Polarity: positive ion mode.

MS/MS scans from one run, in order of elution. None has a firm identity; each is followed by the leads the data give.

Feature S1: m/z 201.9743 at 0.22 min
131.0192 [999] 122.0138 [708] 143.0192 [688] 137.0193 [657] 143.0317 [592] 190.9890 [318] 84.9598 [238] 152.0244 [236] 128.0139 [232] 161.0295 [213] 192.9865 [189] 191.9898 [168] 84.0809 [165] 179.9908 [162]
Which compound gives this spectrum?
No confident formula. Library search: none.

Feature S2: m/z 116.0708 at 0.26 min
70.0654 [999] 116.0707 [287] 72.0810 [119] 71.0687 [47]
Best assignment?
Tentatively Proline, O=C(O)C1CCCN1 or a related isomer (C5H9NO2, [M+H]+).
Peak formulas, by exact mass: m/z 70.0654 C4H8N+ loss of CH2O2; m/z 72.0810 C4H10N+ loss of CO2; m/z 116.0707 precursor
Candidates for C5H9NO2 [M+H]+, with the chance of each: Proline, O=C(O)C1CCCN1, p=0.44; something else, p=0.56

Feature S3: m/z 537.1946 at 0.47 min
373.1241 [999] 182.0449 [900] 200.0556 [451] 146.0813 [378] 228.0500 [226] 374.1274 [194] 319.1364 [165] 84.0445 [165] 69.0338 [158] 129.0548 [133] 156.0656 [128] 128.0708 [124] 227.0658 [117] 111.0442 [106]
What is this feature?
Low-mass fragments fit 156.0656 C7H10NO3+, 146.0813 C6H12NO3+, 129.0548 C6H9O3+, 128.0708 C6H10NO2+, 111.0442 C6H7O2+, 84.0445 C4H6NO+, 69.0338 C4H5O+. Possible markers: 84.0445 (glutamate or glutamine fragment). No confident formula. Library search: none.

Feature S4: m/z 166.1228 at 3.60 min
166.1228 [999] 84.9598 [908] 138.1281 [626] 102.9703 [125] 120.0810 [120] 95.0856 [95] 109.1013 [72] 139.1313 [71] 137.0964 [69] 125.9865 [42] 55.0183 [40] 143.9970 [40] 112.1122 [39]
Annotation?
Best ion formula, uncertain: C10H16NO+. May be an in-source fragment.

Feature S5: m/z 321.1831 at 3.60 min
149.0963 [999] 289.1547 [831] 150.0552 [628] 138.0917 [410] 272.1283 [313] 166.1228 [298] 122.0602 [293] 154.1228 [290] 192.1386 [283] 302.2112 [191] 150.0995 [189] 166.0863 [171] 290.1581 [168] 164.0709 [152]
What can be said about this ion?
Low-mass fragments fit 154.1228 C9H16NO+, 149.0963 C10H13O+, 138.0917 C8H12NO+, 122.0602 C7H8NO+. No confident formula. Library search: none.

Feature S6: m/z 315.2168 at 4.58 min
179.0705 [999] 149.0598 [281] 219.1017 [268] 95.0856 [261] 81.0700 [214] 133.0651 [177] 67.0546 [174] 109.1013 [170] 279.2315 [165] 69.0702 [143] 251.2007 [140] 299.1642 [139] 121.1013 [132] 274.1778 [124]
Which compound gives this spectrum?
The ion is C17H31O5+.
Peak formulas, by exact mass: m/z 67.0546 C5H7+; m/z 69.0702 C5H9+; m/z 81.0700 C6H9+; m/z 95.0856 C7H11+; m/z 109.1013 C8H13+; m/z 121.1013 C9H13+ loss of C8H18O5; m/z 133.0651 C9H9O+ loss of C8H22O4; m/z 149.0598 C9H9O2+ loss of C8H22O3; m/z 251.2007 C16H27O2+ loss of CH2O2 + H2O

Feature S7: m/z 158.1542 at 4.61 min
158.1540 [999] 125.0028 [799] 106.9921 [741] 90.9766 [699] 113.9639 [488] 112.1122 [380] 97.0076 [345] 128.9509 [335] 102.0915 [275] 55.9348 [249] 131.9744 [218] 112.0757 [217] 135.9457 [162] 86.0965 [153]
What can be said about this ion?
The ion is C9H20NO+. Some main peaks are unassigned, so the spectrum may be mixed.

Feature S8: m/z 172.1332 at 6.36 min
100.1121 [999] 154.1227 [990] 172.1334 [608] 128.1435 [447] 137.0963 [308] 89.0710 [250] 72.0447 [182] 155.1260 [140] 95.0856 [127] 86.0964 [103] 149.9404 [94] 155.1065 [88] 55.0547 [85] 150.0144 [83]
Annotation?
[M+H]+ of C9H17NO2, probably gabapentin, NCC1(CC(=O)O)CCCCC1.
Peak formulas, by exact mass: m/z 55.0547 C4H7+ loss of C5H11NO2; m/z 72.0447 C3H6NO+ loss of C6H12O; m/z 86.0964 C5H12N+ loss of C4H6O2; m/z 95.0856 C7H11+ loss of C2H7NO2; m/z 100.1121 C6H14N+ loss of C3H4O2; m/z 128.1435 C8H18N+ loss of CO2; m/z 137.0963 C9H13O+ loss of H2O + NH3; m/z 154.1227 C9H16NO+ loss of H2O; m/z 155.1065 C9H15O2+ loss of NH3; m/z 172.1334 precursor
Candidates for C9H17NO2 [M+H]+, with the chance of each: gabapentin, NCC1(CC(=O)O)CCCCC1, p=0.87; something else, p=0.13
